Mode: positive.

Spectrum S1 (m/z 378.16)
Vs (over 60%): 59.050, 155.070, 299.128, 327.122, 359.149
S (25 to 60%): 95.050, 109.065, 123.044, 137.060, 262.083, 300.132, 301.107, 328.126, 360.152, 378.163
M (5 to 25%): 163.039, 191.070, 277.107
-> Likely metal adduct ion. (p = 0.52). RT = 140 s

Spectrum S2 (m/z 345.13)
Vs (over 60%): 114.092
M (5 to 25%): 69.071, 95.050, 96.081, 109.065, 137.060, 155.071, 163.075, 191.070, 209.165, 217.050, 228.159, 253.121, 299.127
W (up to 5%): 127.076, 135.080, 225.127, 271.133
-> Small ions: 155.071 C8H11O3+, 114.092 C6H12NO+, 109.065 C7H9O+, 96.081 C6H10N+, 95.050 C6H7O+, 69.071 C5H9+. No formula scored well. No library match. RT = 141 s

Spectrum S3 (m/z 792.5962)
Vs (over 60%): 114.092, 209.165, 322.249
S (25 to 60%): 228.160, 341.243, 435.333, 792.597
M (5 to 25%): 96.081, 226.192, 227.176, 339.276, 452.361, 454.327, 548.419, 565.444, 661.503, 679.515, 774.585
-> Small ions: 114.092 C6H12NO+, 96.081 C6H10N+. No formula scored well. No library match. RT = 143 s

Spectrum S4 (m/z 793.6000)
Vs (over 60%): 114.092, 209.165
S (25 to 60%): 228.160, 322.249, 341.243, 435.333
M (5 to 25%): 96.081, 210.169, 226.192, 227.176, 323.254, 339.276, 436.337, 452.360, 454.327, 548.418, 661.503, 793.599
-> Small ions: 114.092 C6H12NO+, 96.081 C6H10N+. No formula scored well. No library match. RT = 143 s

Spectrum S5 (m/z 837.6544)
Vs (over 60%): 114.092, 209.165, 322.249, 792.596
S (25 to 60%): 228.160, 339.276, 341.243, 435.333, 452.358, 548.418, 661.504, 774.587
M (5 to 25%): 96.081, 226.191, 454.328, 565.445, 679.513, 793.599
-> Small ions: 114.092 C6H12NO+, 96.081 C6H10N+. No formula scored well. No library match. RT = 144 s

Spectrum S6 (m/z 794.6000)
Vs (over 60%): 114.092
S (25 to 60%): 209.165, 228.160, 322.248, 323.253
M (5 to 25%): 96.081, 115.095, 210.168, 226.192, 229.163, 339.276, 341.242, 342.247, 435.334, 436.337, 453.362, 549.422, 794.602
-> Small ions: 114.092 C6H12NO+, 96.081 C6H10N+. No formula scored well. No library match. RT = 144 s

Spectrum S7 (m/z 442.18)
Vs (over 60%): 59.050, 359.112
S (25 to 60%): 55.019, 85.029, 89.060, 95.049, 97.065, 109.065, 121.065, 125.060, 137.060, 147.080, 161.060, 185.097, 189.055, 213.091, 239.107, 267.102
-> Small ions: 125.060 C7H9O2+, 121.065 C8H9O+, 109.065 C7H9O+, 97.065 C6H9O+, 95.049 C6H7O+, 89.060 C4H9O2+, 85.029 C4H5O2+. Commonly read as 89.060 (polyethylene glycol unit), though other structures fit. No formula scored well. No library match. RT = 145 s

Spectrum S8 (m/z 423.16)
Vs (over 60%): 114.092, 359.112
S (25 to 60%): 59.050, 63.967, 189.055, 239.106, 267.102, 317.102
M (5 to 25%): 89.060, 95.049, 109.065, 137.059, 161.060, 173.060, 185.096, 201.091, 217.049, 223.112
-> Small ions: 114.092 C6H12NO+, 109.065 C7H9O+, 95.049 C6H7O+, 89.060 C4H9O2+. Commonly read as 89.060 (polyethylene glycol unit), though other structures fit. No formula scored well. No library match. RT = 145 s

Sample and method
Source: Euphorbiaceae
Instrument: Q-Exactive Plus
Preparation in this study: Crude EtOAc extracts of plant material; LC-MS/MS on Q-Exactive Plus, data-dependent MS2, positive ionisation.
Setting: New Caledonia
Method: Q-Exactive Plus, ddMS2, positive mode
Material: plant crude extract
Extract: ethyl acetate
Study: New Caledonian Euphorbiaceae part2
